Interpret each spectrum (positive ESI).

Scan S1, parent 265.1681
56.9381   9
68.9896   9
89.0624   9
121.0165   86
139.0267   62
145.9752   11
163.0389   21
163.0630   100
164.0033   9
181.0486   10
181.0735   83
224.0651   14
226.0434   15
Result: Tentative formulas, best first: C11H26N2O3P+ (score 0.27, explains 65%). Retention time: 192 s.

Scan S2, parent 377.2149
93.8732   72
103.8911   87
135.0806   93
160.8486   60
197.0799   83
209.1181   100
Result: Composition C21H30NO5+; not identified further. The selected precursor is its M+1 isotope peak. Retention time: 85 s.

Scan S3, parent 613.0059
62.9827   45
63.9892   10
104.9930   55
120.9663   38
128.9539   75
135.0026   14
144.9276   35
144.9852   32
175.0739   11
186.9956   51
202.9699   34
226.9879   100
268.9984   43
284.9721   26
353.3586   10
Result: Likely inorganic or metal-containing ion. The spectrum may be mixed. Retention time: 20 s.

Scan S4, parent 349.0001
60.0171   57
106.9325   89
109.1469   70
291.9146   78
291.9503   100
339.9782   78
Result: Likely inorganic or metal-containing ion. Retention time: 78 s.

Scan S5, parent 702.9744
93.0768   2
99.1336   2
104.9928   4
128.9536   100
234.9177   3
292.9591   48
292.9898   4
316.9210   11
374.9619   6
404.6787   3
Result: Unassigned. Retention time: 22 s.

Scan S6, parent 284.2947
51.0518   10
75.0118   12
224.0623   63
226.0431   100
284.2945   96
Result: Best ion formula, uncertain: C18H38NO+. Much of the strong signal is not assigned to this ion. Retention time: 158 s.

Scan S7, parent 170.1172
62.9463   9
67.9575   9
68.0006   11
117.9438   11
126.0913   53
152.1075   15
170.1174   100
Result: Best ion formula, uncertain: C9H16NO2+. Retention time: 124 s.
Annotated peaks: 126.0913 C7H12NO+ | 152.1075 C9H14NO+ | 170.1174 C9H16NO2+ precursor

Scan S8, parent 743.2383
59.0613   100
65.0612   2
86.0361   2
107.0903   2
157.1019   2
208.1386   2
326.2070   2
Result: No annotation. Retention time: 133 s.

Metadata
Source: Homo sapiens
Instrument: Thermo Scientific Q Exactive Orbitrap
Method: lipidomics positive mode
Time: run-in start (before transplantation)
Material: cerebrospinal fluid
Clinical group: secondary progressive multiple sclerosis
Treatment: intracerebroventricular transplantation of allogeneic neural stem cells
Sample: time group: START
Data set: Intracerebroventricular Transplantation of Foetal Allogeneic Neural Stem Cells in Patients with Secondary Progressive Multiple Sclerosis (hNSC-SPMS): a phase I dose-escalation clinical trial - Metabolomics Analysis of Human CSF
